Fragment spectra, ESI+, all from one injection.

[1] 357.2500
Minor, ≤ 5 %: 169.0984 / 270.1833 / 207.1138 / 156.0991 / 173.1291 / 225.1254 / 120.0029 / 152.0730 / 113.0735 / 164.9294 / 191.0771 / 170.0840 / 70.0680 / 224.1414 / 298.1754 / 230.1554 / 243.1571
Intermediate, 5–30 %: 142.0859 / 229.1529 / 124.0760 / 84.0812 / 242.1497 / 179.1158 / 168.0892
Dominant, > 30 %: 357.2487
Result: Mass differences fit C3H9N to 298.1754. Low-mass fragments fit 84.0812 C5H10N+. Often a marker: 84.0812 (lysine or pipecolate immonium); isomers are possible. Retention 15 s.

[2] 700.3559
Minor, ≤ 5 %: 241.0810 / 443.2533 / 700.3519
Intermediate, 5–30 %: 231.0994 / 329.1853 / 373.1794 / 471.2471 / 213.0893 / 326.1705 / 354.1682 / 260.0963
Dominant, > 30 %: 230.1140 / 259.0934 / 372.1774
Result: Likely formula C30H49N7O12 ([M+H]+, ion C30H50N7O12+). Class: Carboxylic acids and derivatives. This scan alone may not settle the call. Retention 163 s.
Assigned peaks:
- 329.1853 C19H25N2O3+
- 700.3519 precursor
Structure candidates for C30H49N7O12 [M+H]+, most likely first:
- CCC(C)C(NC(=O)C(CCC(=O)O)NC(=O)C(N)CCC(=O)O)C(=O)NC(C(=O)N1CCCC1C(=O)NC(CC(N)=O)C(=O)O)C(C)C (0.44)
- other (0.56)

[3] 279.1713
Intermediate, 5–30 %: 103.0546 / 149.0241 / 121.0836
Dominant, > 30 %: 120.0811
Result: Tentatively 2-[[(2S)-2-amino-3-phenylpropanoyl]amino]hexanoic acid, CCCCC(NC(=O)C(N)Cc1ccccc1)C(=O)O or a related isomer (C15H22N2O3, [M+H]+). Class: Carboxylic acids and derivatives. Retention 180 s.
Assigned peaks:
- 103.0546 C8H7+
- 120.0811 C8H10N+
- 149.0241 C8H5O3+

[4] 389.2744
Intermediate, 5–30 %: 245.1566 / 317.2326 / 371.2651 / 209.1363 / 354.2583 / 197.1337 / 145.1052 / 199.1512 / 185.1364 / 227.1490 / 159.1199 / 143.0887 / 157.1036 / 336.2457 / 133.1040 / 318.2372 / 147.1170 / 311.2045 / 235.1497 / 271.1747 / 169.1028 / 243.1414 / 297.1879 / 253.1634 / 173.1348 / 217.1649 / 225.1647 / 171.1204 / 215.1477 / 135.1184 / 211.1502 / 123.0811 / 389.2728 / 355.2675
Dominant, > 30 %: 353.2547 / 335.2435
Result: Mass differences fit H2O to 371.2651, 2 H2O to 353.2547, 3 H2O to 335.2435. Low-mass fragments fit 147.1170 C11H15+, 123.0811 C8H11O+. Retention 292 s.

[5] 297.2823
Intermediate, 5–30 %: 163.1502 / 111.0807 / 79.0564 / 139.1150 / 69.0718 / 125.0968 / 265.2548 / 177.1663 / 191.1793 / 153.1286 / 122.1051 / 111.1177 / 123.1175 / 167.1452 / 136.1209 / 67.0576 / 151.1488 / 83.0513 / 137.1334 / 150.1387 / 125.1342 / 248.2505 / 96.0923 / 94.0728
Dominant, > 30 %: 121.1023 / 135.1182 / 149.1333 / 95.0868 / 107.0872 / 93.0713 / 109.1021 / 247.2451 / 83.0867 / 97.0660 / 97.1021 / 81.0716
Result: Mass differences fit CH4O to 265.2548. Low-mass fragments fit 137.1334 C10H17+, 109.1021 C8H13+, 97.1021 C7H13+, 83.0867 C6H11+. Retention 488 s.

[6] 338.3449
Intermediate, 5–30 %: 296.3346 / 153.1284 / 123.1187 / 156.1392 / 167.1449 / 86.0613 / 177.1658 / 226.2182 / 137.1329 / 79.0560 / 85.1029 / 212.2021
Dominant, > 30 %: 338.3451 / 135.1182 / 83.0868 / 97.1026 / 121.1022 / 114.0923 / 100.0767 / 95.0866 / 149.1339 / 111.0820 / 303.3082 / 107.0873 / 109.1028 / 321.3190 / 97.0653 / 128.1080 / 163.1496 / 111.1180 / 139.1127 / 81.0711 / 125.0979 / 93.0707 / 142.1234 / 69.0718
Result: Mass differences fit NH3 to 321.3190, H2O + NH3 to 303.3082, C2H2O to 296.3346. Low-mass fragments fit 156.1392 C9H18NO+, 153.1284 C10H17O+, 142.1234 C8H16NO+, 139.1127 C9H15O+, 137.1329 C10H17+, 128.1080 C7H14NO+, 121.1022 C9H13+, 114.0923 C6H12NO+, 100.0767 C5H10NO+, 95.0866 C7H11+, 93.0707 C7H9+. Retention 551 s.

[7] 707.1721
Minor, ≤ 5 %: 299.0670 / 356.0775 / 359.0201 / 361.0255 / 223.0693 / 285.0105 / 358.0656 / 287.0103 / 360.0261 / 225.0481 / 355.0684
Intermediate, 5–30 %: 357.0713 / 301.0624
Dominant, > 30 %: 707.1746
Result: Reads as siloxane background ion. This scan alone may not settle the call. Retention 571 s.

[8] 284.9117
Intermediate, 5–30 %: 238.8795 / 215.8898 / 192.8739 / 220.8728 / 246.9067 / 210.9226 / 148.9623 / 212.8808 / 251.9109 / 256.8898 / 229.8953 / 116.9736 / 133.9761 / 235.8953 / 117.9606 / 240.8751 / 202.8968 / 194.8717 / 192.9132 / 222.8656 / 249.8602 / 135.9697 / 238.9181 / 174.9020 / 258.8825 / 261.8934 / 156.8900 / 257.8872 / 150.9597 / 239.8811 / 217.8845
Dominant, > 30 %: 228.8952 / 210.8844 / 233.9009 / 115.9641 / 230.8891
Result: Reads as inorganic or metal-containing ion. Retention 640 s.

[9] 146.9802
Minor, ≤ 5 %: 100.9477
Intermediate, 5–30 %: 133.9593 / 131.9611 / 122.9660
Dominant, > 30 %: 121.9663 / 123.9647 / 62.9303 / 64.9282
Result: Reads as inorganic or metal-containing ion. Retention 730 s.

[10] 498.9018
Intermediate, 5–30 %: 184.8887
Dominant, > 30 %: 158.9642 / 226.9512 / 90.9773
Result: Likely salt cluster ion: C7H3O10F6Na6+. Retention 731 s.

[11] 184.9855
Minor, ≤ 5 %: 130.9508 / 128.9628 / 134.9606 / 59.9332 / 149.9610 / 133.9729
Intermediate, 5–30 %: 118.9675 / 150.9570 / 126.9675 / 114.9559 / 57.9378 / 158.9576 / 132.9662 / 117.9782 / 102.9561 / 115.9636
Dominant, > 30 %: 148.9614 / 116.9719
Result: Reads as inorganic or metal-containing ion. Retention 734 s.

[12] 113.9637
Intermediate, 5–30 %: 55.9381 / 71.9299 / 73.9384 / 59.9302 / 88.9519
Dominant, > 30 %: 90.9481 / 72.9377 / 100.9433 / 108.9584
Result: Reads as inorganic or metal-containing ion. Retention 743 s.

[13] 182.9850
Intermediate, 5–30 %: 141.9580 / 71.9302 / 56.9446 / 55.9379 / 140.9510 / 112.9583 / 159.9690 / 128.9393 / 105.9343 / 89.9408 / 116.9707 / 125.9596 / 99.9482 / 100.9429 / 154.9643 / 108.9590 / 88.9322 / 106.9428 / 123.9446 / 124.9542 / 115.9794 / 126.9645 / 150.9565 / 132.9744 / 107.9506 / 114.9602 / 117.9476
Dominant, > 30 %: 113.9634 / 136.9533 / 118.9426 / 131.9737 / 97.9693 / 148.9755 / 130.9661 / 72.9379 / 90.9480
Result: Reads as inorganic or metal-containing ion. Retention 746 s.

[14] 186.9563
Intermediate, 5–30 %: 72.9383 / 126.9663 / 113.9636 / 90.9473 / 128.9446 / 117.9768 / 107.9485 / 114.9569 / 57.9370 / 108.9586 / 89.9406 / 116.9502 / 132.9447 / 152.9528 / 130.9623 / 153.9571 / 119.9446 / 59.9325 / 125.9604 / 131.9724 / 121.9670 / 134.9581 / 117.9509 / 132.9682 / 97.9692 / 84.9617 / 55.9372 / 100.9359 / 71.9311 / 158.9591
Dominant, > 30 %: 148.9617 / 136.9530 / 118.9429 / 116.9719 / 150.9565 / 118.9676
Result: Reads as inorganic or metal-containing ion. Retention 746 s.

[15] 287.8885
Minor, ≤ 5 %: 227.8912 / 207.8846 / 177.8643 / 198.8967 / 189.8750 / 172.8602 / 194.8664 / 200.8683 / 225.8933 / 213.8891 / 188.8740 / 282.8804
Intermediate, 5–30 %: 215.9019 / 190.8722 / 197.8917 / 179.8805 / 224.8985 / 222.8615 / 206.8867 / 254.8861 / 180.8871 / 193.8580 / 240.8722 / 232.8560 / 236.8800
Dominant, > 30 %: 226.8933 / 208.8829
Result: Reads as inorganic or metal-containing ion. Retention 746 s.

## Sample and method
Organism: Homo sapiens
Acquired on: impact
Study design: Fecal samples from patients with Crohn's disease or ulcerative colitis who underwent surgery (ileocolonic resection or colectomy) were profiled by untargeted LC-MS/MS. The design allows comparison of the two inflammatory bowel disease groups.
Clinical group: Crohn's disease
Material: feces
Treatment: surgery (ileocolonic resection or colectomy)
Title: SEED Grants - IBD Fecal
Tags: GNPS, IBD, Fecal, Metabolomics
Repository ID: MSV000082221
